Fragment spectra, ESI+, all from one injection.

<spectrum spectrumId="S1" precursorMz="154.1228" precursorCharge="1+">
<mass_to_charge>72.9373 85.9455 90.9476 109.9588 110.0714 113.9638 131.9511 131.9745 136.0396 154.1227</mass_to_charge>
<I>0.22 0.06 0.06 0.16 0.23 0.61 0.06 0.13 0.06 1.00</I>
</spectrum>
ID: Likely inorganic or metal-containing ion. tR 78 s.

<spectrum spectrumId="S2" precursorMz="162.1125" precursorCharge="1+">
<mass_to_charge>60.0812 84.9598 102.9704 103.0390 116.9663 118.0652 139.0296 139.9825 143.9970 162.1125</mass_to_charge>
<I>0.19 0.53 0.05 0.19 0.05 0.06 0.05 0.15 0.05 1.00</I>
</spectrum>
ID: Composition C7H16NO3+; not identified further. tR 79 s.

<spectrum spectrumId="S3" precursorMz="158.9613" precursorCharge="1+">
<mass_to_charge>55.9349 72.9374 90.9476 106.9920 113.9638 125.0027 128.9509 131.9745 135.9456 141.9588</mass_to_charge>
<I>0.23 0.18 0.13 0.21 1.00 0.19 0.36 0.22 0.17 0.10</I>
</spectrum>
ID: Likely inorganic or metal-containing ion. tR 81 s.

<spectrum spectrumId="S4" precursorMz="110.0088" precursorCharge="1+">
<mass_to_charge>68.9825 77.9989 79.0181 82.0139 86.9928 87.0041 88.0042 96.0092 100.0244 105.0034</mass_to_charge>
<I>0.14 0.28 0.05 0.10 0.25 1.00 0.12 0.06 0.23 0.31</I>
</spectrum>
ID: Likely magnesium adduct ion: MgC3H4NO2+. tR 84 s.

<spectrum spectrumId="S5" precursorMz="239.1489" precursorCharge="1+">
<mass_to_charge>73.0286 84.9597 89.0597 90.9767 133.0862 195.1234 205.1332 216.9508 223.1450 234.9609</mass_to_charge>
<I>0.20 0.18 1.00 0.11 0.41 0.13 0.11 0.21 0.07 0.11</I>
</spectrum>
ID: [M+H]+ of C10H22O6, probably pentaethylene glycol, OCCOCCOCCOCCOCCO. tR 84 s.
Ranked candidates for C10H22O6 [M+H]+: pentaethylene glycol, OCCOCCOCCOCCOCCO (71%); other (29%)
Assigned peaks: 195.1234: C8H19O5+ loss of C2H4O; 133.0862: C6H13O3+; 89.0597: C4H9O2+; 73.0286: C3H5O2+

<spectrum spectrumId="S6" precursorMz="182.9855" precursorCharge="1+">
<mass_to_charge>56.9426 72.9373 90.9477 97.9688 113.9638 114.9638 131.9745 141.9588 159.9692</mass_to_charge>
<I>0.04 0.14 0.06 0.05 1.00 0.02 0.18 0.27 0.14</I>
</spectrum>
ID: Likely inorganic or metal-containing ion. tR 85 s.

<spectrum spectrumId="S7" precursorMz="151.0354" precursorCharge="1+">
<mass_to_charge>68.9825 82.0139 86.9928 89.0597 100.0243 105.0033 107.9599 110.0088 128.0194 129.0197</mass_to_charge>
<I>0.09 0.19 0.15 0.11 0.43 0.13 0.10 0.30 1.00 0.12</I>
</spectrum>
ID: Likely magnesium adduct ion: MgC5H7N2O2+. tR 87 s.

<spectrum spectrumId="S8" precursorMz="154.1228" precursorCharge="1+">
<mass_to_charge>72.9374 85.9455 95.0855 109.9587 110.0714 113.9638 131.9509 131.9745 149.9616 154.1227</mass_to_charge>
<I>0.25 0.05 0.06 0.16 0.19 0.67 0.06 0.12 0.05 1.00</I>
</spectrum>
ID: Likely inorganic or metal-containing ion. tR 89 s.

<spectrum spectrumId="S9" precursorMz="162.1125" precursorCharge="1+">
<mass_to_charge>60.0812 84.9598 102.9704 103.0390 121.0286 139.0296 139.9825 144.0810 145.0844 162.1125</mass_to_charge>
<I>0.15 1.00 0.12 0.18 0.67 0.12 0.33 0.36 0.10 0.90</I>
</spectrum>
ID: Ion formula probably C7H16NO3+. Much of the strong signal is not assigned to this ion. tR 91 s.

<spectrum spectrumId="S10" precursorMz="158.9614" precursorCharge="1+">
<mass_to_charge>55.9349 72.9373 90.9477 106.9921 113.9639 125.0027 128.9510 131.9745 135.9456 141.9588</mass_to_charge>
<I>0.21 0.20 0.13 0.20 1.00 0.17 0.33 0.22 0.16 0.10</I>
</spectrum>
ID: Likely inorganic or metal-containing ion. tR 92 s.

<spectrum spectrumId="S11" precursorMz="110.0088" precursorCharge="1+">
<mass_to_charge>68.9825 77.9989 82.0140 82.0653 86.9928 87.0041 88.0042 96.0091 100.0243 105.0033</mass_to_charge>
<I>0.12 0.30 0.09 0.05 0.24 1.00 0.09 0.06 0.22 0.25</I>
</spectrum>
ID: Likely magnesium adduct ion: MgC3H4NO2+. tR 95 s.

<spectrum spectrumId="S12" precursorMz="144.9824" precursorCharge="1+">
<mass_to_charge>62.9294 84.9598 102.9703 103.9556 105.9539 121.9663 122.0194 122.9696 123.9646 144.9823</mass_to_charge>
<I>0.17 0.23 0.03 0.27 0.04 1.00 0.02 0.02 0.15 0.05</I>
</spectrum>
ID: Likely inorganic or metal-containing ion. tR 96 s.

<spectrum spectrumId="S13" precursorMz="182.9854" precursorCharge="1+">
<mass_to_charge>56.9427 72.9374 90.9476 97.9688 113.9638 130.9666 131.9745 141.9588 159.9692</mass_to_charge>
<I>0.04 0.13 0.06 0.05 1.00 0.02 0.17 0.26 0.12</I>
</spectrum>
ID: Likely inorganic or metal-containing ion. tR 96 s.

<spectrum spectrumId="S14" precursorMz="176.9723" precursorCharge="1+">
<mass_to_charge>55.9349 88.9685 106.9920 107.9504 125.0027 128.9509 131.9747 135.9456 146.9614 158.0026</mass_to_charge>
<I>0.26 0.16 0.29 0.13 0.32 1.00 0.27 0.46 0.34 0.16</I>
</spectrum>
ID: Likely inorganic or metal-containing ion. tR 97 s.

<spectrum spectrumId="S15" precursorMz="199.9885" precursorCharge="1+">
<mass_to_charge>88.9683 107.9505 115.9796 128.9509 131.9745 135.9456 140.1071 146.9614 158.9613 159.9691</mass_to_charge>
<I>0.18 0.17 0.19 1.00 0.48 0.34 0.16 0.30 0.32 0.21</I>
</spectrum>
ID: Likely inorganic or metal-containing ion. tR 97 s.

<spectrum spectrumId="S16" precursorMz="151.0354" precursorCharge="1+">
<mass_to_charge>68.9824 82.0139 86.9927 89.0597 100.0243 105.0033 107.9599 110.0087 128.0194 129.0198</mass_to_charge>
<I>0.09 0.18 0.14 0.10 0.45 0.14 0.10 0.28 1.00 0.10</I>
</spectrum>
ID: Likely magnesium adduct ion: MgC5H7N2O2+. tR 97 s.

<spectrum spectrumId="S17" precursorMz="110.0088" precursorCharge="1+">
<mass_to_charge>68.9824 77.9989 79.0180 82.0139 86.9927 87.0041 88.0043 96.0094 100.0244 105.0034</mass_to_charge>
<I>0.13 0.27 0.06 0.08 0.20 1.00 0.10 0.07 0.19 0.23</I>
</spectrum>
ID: Likely magnesium adduct ion: MgC3H4NO2+. tR 105 s.

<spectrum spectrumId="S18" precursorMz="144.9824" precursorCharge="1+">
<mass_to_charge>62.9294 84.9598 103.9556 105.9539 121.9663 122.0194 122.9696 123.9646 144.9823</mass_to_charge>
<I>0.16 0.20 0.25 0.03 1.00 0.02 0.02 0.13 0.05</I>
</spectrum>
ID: Likely inorganic or metal-containing ion. tR 106 s.

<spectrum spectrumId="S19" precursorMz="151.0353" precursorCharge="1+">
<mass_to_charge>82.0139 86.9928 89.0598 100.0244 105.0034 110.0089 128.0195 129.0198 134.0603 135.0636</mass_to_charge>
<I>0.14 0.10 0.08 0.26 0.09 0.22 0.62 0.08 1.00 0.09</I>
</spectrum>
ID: Likely magnesium adduct ion: MgC5H7N2O2+. This scan alone may not settle the call. tR 108 s.

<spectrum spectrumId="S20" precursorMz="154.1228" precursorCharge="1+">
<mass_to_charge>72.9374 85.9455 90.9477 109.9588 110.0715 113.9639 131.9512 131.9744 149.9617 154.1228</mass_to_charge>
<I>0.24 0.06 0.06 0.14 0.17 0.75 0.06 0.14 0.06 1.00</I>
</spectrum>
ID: Likely inorganic or metal-containing ion. tR 110 s.

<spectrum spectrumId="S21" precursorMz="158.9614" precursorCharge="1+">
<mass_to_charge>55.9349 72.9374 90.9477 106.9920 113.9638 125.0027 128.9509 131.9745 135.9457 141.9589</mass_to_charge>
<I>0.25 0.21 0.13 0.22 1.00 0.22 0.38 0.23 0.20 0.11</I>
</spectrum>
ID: Likely inorganic or metal-containing ion. tR 113 s.

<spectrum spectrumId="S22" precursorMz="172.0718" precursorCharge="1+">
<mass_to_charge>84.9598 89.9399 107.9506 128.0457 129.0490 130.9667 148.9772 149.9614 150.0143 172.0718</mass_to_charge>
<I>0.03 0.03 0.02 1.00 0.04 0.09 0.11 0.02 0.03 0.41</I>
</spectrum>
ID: [M+H]+ of C6H9N3O3, probably Metronidazole, Cc1ncc([N+](=O)[O-])n1CCO. This scan alone may not settle the call. tR 114 s.
Ranked candidates for C6H9N3O3 [M+H]+: Metronidazole, Cc1ncc([N+](=O)[O-])n1CCO (71%); other (29%)
Assigned peaks: 172.0718: C6H10N3O3+ (precursor); 128.0457: C4H6N3O2+ loss of C2H4O

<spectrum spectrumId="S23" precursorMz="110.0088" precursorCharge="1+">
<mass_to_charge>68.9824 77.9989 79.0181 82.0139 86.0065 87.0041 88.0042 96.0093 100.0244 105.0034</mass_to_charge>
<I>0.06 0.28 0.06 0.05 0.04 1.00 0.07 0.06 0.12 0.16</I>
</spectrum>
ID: Likely magnesium adduct ion: MgC3H4NO2+. tR 116 s.

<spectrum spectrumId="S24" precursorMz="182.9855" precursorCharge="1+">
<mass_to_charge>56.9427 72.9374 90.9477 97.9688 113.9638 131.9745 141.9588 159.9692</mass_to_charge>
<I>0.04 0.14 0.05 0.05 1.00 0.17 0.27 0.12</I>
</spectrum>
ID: Likely inorganic or metal-containing ion. tR 117 s.

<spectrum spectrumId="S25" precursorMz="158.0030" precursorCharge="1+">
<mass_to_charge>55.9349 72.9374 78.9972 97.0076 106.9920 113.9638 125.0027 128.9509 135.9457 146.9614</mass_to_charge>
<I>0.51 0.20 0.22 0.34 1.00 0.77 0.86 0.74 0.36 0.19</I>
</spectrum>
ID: Likely inorganic or metal-containing ion. This scan alone may not settle the call. tR 119 s.

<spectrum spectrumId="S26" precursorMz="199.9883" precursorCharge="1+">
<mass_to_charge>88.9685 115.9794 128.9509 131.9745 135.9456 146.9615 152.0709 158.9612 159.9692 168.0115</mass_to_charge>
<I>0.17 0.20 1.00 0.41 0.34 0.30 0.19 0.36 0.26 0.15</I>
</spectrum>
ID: Likely inorganic or metal-containing ion. tR 120 s.

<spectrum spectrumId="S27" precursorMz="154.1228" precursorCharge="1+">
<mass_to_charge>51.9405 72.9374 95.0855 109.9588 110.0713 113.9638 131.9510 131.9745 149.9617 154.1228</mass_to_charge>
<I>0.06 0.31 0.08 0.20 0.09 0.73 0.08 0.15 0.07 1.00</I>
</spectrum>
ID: Likely inorganic or metal-containing ion. tR 121 s.

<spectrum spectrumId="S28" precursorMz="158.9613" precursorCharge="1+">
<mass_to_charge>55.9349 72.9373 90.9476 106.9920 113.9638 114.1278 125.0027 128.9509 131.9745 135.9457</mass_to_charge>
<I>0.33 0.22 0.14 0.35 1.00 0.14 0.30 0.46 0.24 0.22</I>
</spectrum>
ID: Likely inorganic or metal-containing ion. tR 126 s.

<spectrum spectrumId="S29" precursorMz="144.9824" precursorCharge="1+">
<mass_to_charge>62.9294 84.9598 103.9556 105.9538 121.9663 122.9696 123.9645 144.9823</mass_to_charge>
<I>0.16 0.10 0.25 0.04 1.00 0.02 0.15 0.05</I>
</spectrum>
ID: Likely inorganic or metal-containing ion. tR 128 s.

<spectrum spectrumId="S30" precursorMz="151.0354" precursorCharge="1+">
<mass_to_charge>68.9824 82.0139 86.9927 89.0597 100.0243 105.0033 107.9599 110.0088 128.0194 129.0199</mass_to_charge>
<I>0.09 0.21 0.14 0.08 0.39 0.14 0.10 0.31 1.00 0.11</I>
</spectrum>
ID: Likely magnesium adduct ion: MgC5H7N2O2+. tR 129 s.

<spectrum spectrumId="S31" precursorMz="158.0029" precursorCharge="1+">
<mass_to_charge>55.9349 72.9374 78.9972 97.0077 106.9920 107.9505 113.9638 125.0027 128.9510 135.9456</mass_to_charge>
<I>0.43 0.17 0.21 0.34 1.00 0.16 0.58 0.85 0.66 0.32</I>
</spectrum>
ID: Likely iron adduct ion: FeC5H10O2+. This scan alone may not settle the call. tR 131 s.

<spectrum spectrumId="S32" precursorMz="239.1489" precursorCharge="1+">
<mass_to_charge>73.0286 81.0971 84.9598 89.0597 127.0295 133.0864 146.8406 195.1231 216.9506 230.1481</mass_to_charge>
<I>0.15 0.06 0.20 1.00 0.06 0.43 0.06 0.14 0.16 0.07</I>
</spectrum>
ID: [M+H]+ of C10H22O6; best candidate, uncertain: pentaethylene glycol, OCCOCCOCCOCCOCCO. tR 134 s.
Ranked candidates for C10H22O6 [M+H]+: pentaethylene glycol, OCCOCCOCCOCCOCCO (54%); other (46%)
Assigned peaks: 195.1231: C8H19O5+ loss of C2H4O; 133.0864: C6H13O3+; 89.0597: C4H9O2+; 73.0286: C3H5O2+

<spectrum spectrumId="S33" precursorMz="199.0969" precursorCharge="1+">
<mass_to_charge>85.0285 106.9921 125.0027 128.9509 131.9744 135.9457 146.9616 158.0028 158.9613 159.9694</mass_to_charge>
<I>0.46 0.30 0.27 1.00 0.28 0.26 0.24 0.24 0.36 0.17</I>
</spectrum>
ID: Ion formula probably C10H15O4+. Another ion of the same compound would help confirm this. Much of the strong signal is not assigned to this ion. tR 135 s.

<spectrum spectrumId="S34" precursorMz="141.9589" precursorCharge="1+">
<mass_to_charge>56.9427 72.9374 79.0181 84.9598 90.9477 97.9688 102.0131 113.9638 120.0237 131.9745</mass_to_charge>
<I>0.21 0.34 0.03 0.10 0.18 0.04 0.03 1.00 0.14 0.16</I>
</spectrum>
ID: Likely inorganic or metal-containing ion. tR 136 s.

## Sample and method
Organism or sample type: Homo sapiens
MS platform: Q Exactive
Preparation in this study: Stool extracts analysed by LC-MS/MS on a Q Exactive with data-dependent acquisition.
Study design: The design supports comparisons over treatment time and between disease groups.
Clinical group: Crohn's disease
Time: week 2
Material: feces
Title: Untargeted Metabolomics Samples UCSD
Tags: untargeted metabolomics, LCMS
